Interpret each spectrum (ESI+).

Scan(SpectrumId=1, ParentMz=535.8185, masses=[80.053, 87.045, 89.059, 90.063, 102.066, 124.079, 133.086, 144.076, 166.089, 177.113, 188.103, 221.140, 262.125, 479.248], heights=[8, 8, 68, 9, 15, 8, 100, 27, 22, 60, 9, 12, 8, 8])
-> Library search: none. No formula scored well. Low-mass fragments fit 89.059 C4H9O2+, 87.045 C4H7O2+. RT 4.1 min.

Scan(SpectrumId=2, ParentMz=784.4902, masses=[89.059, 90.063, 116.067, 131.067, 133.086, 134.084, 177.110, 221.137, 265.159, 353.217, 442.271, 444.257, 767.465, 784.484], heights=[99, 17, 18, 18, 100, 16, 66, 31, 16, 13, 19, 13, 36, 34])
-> Likely HO-PEG17-OH, OCCOCCOCCOCCOCCOCCOCCOCCOCCOCCOCCOCCOCCOCCOCCOCCOCCO (C34H70O18, [M+NH4]+). Class: Organooxygen compounds. Confidence 0.78. RT 3.8 min.
Peak assignments: 89.059 = C4H9O2+ from *CCOCCO | 133.086 = C6H13O3+ from *CCOCCOCCO | 177.110 = C8H17O4+ from *CCOCCOCCOCCO | 221.137 = C10H21O5+ from *CCOCCOCCOCCOCCO | 265.159 = C19H21O+ | 353.217 = C16H33O8+ from *CCOCCOCCOCCOCCOCCOCCOCCO | 767.465 = C34H71O18+ (loss of NH3) | 784.484 = precursor
Chance of each structure for C34H70O18 [M+NH4]+: HO-PEG17-OH, OCCOCCOCCOCCOCCOCCOCCOCCOCCOCCOCCOCCOCCOCCOCCOCCOCCO 78% | not listed 22%

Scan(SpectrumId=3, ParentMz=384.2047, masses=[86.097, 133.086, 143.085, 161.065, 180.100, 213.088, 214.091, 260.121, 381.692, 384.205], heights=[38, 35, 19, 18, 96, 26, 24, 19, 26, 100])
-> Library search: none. No formula scored well. Low-mass fragments fit 143.085 C11H11+, 133.086 C6H13O3+, 86.097 C5H12N+. RT 3.8 min.

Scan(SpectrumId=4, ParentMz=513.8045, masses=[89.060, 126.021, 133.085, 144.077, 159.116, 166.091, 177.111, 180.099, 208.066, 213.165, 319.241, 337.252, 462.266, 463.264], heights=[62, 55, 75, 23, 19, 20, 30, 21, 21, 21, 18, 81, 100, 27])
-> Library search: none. No formula scored well. Low-mass fragments fit 159.116 C12H15+, 89.060 C4H9O2+. RT 4.1 min.

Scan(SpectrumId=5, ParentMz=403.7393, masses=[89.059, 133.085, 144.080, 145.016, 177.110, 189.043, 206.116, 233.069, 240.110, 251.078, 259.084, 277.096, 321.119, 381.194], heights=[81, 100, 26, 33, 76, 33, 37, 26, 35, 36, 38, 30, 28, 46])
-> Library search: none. No formula scored well. Low-mass fragments fit 144.080 C10H10N+, 89.059 C4H9O2+. RT 3.8 min.

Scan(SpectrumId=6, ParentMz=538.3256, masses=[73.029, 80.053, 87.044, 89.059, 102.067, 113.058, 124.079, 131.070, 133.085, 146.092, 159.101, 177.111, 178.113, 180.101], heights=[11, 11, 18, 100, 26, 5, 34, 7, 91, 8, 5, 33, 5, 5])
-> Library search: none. No formula scored well. Low-mass fragments fit 89.059 C4H9O2+, 87.044 C4H7O2+, 73.029 C3H5O2+. RT 4.1 min.

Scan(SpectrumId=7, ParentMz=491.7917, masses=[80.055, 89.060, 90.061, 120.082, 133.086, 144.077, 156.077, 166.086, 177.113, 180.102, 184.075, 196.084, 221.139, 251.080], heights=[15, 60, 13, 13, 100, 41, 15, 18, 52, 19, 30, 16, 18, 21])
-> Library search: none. No formula scored well. Low-mass fragments fit 133.086 C6H13O3+, 89.060 C4H9O2+. RT 4.0 min.

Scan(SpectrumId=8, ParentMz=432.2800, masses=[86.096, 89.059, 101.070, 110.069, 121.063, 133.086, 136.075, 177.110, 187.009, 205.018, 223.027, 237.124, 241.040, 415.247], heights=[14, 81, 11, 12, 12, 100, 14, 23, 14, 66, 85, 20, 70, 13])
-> Ion formula probably C18H42NO10+. Confidence 0.52. RT 3.1 min.
Peak assignments: 86.096 = C5H12N+ | 89.059 = C4H9O2+ | 121.063 = C8H9O+ | 133.086 = C6H13O3+ | 136.075 = C8H10NO+ | 187.009 = C3H7O9+ | 205.018 = C3H9O10+

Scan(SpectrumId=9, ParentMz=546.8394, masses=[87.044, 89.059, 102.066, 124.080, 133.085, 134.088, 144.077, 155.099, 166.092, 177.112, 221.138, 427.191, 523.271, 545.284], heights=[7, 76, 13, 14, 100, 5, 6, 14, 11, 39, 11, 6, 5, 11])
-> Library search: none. No formula scored well. Low-mass fragments fit 89.059 C4H9O2+, 87.044 C4H7O2+. RT 4.1 min.

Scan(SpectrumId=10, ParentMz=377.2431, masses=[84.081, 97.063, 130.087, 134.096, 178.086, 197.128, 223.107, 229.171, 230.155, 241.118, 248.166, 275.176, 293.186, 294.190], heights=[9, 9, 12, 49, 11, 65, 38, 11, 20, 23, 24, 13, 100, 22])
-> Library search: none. Formula candidates: C21H33N2O4+ (74% of fragment height). Low-mass fragments fit 134.096 C9H12N+, 130.087 C6H12NO2+, 84.081 C5H10N+. RT 3.9 min.

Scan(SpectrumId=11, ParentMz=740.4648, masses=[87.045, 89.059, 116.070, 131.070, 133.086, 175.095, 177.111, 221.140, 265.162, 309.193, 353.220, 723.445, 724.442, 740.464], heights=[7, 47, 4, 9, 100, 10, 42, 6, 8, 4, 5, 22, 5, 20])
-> [M+NH4]+ of C32H66O17; best candidate, uncertain: HO-PEG16-OH, OCCOCCOCCOCCOCCOCCOCCOCCOCCOCCOCCOCCOCCOCCOCCOCCO. Class: Organooxygen compounds. Confidence 0.68. RT 3.7 min.
Peak assignments: 89.059 = C4H9O2+ | 131.070 = C6H11O3+ | 133.086 = C6H13O3+ | 175.095 = C8H15O4+ | 177.111 = C8H17O4+ | 265.162 = C12H25O6+ | 740.464 = precursor
Chance of each structure for C32H66O17 [M+NH4]+: HO-PEG16-OH, OCCOCCOCCOCCOCCOCCOCCOCCOCCOCCOCCOCCOCCOCCOCCOCCO 68% | not listed 32%

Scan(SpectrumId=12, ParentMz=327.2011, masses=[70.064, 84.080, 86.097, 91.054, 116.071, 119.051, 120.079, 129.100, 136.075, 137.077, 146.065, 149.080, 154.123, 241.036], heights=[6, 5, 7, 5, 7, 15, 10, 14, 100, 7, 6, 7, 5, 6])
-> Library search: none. No formula scored well. Low-mass fragments fit 91.054 C7H7+, 86.097 C5H12N+, 84.080 C5H10N+, 70.064 C4H8N+. RT 2.9 min.

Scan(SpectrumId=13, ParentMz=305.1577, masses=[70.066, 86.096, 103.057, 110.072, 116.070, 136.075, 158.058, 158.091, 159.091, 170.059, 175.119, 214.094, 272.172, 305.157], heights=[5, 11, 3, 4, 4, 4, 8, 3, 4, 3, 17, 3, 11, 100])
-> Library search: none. No formula scored well. Precursor loses C3H9NO2 to 214.094. Low-mass fragments fit 159.091 C10H11N2+, 116.070 C5H10NO2+, 86.096 C5H12N+, 70.066 C4H8N+. RT 2.7 min.

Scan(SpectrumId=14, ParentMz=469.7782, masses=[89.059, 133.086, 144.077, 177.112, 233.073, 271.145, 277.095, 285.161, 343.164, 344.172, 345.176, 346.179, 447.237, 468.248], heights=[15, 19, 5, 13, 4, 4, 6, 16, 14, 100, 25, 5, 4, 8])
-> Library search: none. No formula scored well. Low-mass fragments fit 133.086 C6H13O3+, 89.059 C4H9O2+. RT 4.0 min.

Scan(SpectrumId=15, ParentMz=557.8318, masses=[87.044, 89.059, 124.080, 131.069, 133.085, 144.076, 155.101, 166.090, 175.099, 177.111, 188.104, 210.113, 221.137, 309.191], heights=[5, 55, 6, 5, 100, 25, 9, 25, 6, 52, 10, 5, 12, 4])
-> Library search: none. No formula scored well. Low-mass fragments fit 89.059 C4H9O2+, 87.044 C4H7O2+. RT 4.1 min.

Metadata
Species: Acinonyx jubatus
MS platform: maXis
Preparation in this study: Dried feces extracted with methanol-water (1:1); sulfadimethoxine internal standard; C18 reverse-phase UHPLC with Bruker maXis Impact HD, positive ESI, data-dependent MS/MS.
Material: feces
Health: unhealthy
Treatment: original diet (Special Beef)
Method: C18 positive ESI maXis
Data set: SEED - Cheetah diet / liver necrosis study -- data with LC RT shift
